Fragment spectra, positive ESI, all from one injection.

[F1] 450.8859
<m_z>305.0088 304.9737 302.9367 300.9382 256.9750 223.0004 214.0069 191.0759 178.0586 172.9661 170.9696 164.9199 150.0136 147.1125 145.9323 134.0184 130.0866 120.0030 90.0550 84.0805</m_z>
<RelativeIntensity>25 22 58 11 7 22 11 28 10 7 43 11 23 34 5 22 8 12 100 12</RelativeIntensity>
By mass alone: 147.1125 C6H15N2O2+, 130.0866 C6H12NO2+, 90.0550 C3H8NO2+, 84.0805 C5H10N+. Eluted at 0.2 min.

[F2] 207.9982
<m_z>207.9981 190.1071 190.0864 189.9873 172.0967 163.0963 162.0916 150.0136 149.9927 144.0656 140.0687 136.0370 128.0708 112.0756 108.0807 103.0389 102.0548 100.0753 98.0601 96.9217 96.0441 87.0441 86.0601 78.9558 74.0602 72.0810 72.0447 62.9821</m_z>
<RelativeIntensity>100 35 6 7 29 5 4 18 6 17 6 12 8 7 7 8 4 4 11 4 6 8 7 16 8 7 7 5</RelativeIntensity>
Precursor loses H2O to 189.9873, C5H7NO3 to 78.9558. Eluted at 0.3 min.

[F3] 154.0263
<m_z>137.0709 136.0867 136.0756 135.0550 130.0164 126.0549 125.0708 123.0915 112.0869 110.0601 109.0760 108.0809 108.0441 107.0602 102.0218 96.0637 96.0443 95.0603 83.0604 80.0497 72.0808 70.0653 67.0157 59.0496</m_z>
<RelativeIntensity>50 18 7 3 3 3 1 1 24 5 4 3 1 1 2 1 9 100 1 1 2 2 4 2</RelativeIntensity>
Ion formula probably C5H9KNO2+. This ion alone may not settle the call. Some main peaks are unassigned, so the spectrum may be mixed. Eluted at 0.3 min.

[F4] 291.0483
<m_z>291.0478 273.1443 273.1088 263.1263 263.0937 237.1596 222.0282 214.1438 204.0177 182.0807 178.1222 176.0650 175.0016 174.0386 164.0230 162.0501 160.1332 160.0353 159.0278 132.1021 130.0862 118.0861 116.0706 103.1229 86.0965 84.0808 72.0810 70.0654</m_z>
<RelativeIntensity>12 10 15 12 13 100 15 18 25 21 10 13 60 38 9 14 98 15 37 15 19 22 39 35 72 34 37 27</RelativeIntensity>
By mass alone: 116.0706 C5H10NO2+, 86.0965 C5H12N+, 84.0808 C5H10N+, 72.0810 C4H10N+, 70.0654 C4H8N+. Possible markers: 86.0965 (leucine or isoleucine immonium), 84.0808 (lysine or pipecolate immonium), 70.0654 (proline immonium). Eluted at 0.3 min.

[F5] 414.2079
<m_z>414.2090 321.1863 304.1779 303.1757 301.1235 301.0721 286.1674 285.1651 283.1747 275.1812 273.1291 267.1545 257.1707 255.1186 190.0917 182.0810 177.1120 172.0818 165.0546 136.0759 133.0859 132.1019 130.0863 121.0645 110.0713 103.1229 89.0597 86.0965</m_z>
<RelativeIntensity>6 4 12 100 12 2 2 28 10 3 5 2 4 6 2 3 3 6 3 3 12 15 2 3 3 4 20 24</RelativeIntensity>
Precursor loses C5H7NO3 to 285.1651. By mass alone: 89.0597 C4H9O2+, 86.0965 C5H12N+. Possible markers: 89.0597 (polyethylene glycol unit), 86.0965 (leucine or isoleucine immonium). Eluted at 0.4 min.

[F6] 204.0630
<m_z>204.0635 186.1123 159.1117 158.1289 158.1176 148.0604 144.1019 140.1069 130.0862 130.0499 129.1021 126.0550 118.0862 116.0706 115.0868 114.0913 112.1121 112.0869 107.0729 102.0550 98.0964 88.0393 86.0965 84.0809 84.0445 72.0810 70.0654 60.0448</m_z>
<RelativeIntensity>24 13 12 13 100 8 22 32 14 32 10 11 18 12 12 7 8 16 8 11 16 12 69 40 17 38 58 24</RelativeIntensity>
Ion formula probably C9H11NNaO3+. This ion alone may not settle the call. Eluted at 0.4 min.

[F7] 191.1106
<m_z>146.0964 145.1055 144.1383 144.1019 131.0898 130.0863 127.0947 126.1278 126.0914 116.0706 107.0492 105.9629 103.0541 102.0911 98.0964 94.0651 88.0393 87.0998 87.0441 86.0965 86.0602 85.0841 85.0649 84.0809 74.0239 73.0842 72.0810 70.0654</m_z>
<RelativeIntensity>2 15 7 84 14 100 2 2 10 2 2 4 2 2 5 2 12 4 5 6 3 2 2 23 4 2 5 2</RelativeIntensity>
Ion formula C8H16NO4+; adduct and structure open. Likely class: Carboxylic acids and derivatives. What was isolated is the M+1 isotope of that ion. Estimated probability 0.98. Eluted at 0.4 min.

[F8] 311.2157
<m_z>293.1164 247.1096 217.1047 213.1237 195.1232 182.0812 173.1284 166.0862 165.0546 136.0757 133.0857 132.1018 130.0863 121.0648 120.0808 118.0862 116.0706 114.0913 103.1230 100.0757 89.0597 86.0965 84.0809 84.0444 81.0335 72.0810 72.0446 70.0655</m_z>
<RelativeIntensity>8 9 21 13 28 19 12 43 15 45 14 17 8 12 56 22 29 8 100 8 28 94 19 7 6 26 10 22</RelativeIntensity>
By mass alone: 120.0808 C8H10N+, 118.0862 C5H12NO2+, 103.1230 C5H15N2+, 89.0597 C4H9O2+, 86.0965 C5H12N+, 84.0809 C5H10N+, 84.0444 C4H6NO+, 72.0810 C4H10N+, 72.0446 C3H6NO+, 70.0655 C4H8N+. Possible markers: 120.0808 (phenylalanine immonium), 89.0597 (polyethylene glycol unit), 86.0965 (leucine or isoleucine immonium). Eluted at 0.5 min.

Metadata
Species: Homo sapiens
Acquired on: Q Exactive
Study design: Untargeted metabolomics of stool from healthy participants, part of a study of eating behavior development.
This injection: method: C18 RP-UHPLC, Q Exactive, positive mode; material: stool; extract: ethanol-water (9:1); clinical group: healthy
Data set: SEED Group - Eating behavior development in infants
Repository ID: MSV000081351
